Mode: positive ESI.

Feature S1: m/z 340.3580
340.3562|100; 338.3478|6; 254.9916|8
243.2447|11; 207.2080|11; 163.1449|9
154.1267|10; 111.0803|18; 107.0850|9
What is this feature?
Best ion formula, uncertain: C22H46NO+. A better scan would help confirm this. Retention 8.9 min.

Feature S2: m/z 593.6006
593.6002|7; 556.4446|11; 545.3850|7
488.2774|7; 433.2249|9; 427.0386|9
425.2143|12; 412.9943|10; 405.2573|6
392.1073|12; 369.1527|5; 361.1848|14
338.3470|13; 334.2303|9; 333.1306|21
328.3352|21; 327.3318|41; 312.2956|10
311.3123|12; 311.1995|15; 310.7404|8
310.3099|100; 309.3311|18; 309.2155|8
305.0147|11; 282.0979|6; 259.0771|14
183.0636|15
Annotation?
Best ion formula, uncertain: C38H77N2O2+. Some main peaks are unassigned, so the spectrum may be mixed. Retention 9.4 min.

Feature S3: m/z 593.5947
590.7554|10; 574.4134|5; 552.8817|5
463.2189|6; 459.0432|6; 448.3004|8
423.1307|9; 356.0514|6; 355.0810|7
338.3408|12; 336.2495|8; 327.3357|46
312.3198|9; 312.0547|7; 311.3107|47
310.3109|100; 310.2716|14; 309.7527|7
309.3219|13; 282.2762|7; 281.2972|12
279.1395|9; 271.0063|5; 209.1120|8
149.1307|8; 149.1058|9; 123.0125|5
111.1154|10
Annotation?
Best ion formula, uncertain: C38H77N2O2+. (p = 0.58). Retention 9.5 min.
Possible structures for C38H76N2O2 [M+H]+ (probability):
- CCCCCCCCCCCCCCCCCC(=O)NCCNC(=O)CCCCCCCCCCCCCCCCC, p=0.38
- CC(C)CCCCCCCCCCCCCCC(=O)NCCNC(=O)CCCCCCCCCCCCCCC(C)C, p=0.03
- other, p=0.59
Annotated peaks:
- 338.3408 = C22H44NO+
- 327.3357 = C20H43N2O+
- 310.3109 = C20H40NO+
- 281.2972 = C18H37N2+

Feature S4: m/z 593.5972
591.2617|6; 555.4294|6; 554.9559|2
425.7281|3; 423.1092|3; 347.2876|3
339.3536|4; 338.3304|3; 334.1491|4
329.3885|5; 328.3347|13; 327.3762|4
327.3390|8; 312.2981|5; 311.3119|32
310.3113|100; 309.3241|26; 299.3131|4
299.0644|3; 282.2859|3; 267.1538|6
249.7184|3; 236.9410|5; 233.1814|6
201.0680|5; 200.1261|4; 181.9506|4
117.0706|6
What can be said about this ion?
Ion C38H77N2O2+, likely [M+H]+ of C38H76N2O2; structure open. A better scan would help confirm this. (p = 0.70). Retention 9.5 min.
Possible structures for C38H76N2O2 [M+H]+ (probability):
- CCCCCCCCCCCCCCCCCC(=O)NCCNC(=O)CCCCCCCCCCCCCCCCC, p=0.24
- CC(C)CCCCCCCCCCCCCCC(=O)NCCNC(=O)CCCCCCCCCCCCCCC(C)C, p=0.09
- other, p=0.67
Annotated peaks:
- 327.3390 = C20H43N2O+
- 310.3113 = C20H40NO+
- 309.3241 = C20H41N2+
- 117.0706 = C9H9+

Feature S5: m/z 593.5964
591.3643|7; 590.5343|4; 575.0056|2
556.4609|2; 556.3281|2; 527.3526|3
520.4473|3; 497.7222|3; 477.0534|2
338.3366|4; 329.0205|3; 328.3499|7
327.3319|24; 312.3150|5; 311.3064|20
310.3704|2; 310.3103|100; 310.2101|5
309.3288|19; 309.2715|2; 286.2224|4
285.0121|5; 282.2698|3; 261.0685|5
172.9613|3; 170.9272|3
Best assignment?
Ion C38H77N2O2+, likely [M+H]+ of C38H76N2O2; structure open. A better scan would help confirm this. (p = 0.73). Retention 9.5 min.
Possible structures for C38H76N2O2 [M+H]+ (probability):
- CCCCCCCCCCCCCCCCCC(=O)NCCNC(=O)CCCCCCCCCCCCCCCCC, p=0.36
- CC(C)CCCCCCCCCCCCCCC(=O)NCCNC(=O)CCCCCCCCCCCCCCC(C)C, p=0.05
- other, p=0.59
Annotated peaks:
- 311.3064 = C19H39N2O+
- 310.3103 = C20H40NO+
- 309.3288 = C20H41N2+

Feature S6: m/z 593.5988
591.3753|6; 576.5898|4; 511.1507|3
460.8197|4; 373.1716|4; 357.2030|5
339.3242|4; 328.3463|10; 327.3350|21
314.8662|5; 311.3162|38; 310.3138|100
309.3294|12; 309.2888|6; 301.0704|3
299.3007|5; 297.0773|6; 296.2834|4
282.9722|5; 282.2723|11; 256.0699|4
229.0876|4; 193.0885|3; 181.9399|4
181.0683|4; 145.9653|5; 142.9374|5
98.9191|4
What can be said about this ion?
Best ion formula, uncertain: C38H77N2O2+. A better scan would help confirm this. Some main peaks are unassigned, so the spectrum may be mixed. Retention 9.5 min.

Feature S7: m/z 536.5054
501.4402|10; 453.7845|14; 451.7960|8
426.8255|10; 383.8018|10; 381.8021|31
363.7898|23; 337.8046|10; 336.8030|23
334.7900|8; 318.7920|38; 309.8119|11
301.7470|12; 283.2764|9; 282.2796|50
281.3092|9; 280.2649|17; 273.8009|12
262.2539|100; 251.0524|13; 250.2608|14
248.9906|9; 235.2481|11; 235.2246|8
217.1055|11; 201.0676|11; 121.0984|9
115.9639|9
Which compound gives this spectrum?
Tentatively the lipid Cer 34:2;O2 (C34H65NO3, [M+H]+). Some main peaks are unassigned, so the spectrum may be mixed. Retention 9.6 min.

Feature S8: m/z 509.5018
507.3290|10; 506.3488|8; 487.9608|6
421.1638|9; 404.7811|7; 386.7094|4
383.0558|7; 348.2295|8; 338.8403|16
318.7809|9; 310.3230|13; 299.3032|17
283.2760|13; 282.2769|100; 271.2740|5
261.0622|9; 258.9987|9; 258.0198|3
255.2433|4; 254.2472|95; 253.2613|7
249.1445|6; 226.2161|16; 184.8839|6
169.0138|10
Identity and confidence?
The ion is C32H65N2O2+. (p = 0.96). Retention 9.7 min.
Annotated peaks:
- 283.2760 = C17H35N2O+
- 271.2740 = C16H35N2O+
- 254.2472 = C16H32NO+
- 226.2161 = C14H28NO+

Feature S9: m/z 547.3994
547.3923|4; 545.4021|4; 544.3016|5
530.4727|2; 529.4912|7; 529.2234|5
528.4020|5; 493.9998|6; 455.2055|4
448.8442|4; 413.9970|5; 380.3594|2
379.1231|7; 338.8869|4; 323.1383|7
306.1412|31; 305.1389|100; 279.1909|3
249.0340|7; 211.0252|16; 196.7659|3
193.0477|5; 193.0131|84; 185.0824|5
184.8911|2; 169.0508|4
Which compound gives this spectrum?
Ion C33H55O6+, likely [M+H]+ of C33H54O6; structure open. Likely class: Benzene and substituted derivatives. (p = 0.94). Retention 9.8 min.
Possible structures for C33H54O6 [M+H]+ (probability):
- Tris(2-ethylhexyl)trimellitate, CCCCC(CC)COC(=O)c1ccc(C(=O)OCC(CC)CCCC)c(C(=O)OCC(CC)CCCC)c1, p=0.27
- trioctyl benzene-1,2,4-tricarboxylate, CCCCCCCCOC(=O)c1ccc(C(=O)OCCCCCCCC)c(C(=O)OCCCCCCCC)c1, p=0.19
- tris(6-methylheptyl) benzene-1,2,4-tricarboxylate, CC(C)CCCCCOC(=O)c1ccc(C(=O)OCCCCCC(C)C)c(C(=O)OCCCCCC(C)C)c1, p=0.05
- trioctan-2-yl benzene-1,2,4-tricarboxylate, CCCCCCC(C)OC(=O)c1ccc(C(=O)OC(C)CCCCCC)c(C(=O)OC(C)CCCCCC)c1, p=0.04
- other, p=0.45
Annotated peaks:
- 305.1389 = C17H21O5+
- 211.0252 = C9H7O6+
- 193.0131 = C9H5O5+
- 185.0824 = C9H13O4+

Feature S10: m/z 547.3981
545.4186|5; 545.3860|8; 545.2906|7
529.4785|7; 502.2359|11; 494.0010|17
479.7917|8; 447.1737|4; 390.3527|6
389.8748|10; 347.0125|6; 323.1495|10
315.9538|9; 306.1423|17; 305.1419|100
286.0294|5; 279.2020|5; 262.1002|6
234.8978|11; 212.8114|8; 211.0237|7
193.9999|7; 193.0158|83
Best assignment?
The ion is C33H55O6+. A better scan would help confirm this. Some main peaks are unassigned, so the spectrum may be mixed. Retention 9.9 min.

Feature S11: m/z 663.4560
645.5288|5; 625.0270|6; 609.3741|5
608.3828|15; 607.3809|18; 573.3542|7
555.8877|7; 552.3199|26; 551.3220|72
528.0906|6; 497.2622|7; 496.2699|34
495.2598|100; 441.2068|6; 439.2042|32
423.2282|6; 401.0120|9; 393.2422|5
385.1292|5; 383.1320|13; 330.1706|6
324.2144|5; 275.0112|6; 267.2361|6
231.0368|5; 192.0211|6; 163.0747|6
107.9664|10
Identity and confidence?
The ion is C42H64O4P+. A better scan would help confirm this. Some main peaks are unassigned, so the spectrum may be mixed. Retention 10.3 min.

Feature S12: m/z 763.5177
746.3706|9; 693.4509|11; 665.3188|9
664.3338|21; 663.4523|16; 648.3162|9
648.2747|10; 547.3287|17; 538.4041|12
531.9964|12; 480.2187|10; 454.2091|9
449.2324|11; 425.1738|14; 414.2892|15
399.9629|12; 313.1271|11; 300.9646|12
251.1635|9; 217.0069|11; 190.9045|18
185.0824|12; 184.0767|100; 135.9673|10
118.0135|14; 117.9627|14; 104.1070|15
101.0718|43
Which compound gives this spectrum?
By mass alone: 104.1070 C5H14NO+, 101.0718 C4H9N2O+. Possible markers: 104.1070 (choline). Formula: undetermined. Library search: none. Retention 10.4 min.

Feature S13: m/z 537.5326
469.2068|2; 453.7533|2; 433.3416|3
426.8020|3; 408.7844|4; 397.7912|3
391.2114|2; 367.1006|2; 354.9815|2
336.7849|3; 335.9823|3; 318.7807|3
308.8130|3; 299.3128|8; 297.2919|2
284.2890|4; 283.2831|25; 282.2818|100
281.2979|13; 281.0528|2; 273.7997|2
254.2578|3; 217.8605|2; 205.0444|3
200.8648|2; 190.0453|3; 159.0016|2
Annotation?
Tentatively N-[2-(hexadecanoylamino)ethyl]hexadecanamide, CCCCCCCCCCCCCCCC(=O)NCCNC(=O)CCCCCCCCCCCCCCC or a related isomer (C34H68N2O2, [M+H]+). Likely class: Fatty Acyls. A better scan would help confirm this. (p = 0.59). Retention 10.4 min.
Possible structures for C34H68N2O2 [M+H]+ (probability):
- N-[2-(hexadecanoylamino)ethyl]hexadecanamide, CCCCCCCCCCCCCCCC(=O)NCCNC(=O)CCCCCCCCCCCCCCC, p=0.59
- other, p=0.41
Annotated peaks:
- 282.2818 = C18H36NO+

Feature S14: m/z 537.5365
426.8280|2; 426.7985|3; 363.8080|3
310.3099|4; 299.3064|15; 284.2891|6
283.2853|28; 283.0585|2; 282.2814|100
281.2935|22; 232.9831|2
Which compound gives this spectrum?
Tentatively N-[2-(hexadecanoylamino)ethyl]hexadecanamide, CCCCCCCCCCCCCCCC(=O)NCCNC(=O)CCCCCCCCCCCCCCC or a related isomer (C34H68N2O2, [M+H]+). Likely class: Fatty Acyls. (p = 0.65). Retention 10.4 min.
Possible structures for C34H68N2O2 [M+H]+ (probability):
- N-[2-(hexadecanoylamino)ethyl]hexadecanamide, CCCCCCCCCCCCCCCC(=O)NCCNC(=O)CCCCCCCCCCCCCCC, p=0.65
- other, p=0.35
Annotated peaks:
- 299.3064 = C18H39N2O+
- 282.2814 = C18H36NO+
- 281.2935 = C18H37N2+

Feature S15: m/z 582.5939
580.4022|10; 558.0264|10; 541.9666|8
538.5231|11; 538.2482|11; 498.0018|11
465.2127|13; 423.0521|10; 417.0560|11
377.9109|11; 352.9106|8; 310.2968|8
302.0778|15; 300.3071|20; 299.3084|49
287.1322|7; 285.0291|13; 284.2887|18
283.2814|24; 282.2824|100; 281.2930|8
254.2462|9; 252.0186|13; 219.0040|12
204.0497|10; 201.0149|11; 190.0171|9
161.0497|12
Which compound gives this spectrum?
Best ion formula, uncertain: C36H76N3O2+. A better scan would help confirm this. Some main peaks are unassigned, so the spectrum may be mixed. Retention 10.5 min.

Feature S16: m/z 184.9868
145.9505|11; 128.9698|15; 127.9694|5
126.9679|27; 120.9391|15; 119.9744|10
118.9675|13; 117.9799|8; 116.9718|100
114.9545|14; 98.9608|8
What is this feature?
Reads as inorganic or metal-containing ion. (p = 0.80). Retention 10.8 min.

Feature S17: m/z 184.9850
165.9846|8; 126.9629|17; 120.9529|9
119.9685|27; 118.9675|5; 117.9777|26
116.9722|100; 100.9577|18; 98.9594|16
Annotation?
Reads as inorganic or metal-containing ion. (p = 0.80). Retention 10.8 min.

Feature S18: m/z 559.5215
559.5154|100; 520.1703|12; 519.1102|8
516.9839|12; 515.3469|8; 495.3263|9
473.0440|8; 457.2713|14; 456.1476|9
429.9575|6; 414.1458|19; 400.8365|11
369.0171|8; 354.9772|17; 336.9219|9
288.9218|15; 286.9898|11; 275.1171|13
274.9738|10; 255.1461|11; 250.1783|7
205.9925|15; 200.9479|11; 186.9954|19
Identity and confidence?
Best ion formula, uncertain: C34H68N2NaO2+. Another ion of the same compound would help confirm this. Some main peaks are unassigned, so the spectrum may be mixed. Retention 10.9 min.

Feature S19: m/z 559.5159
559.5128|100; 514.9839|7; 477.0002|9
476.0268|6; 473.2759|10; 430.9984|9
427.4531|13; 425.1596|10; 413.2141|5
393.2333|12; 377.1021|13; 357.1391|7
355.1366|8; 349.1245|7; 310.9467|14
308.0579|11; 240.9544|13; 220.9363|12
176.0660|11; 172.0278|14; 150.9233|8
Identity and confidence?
Best ion formula, uncertain: C34H68N2NaO2+. Another ion of the same compound would help confirm this. Retention 11.0 min.

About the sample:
Species: Oculina patagonica
Mass spectrometer: maXis
Material: coral tissue
Treatment: V. mediterranei alone in membrane
Method: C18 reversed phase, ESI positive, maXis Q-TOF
Setting: 28 °C
Study: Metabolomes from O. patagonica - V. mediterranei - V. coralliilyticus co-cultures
Tags: Coral, vibrio, Coral bleaching
Accession: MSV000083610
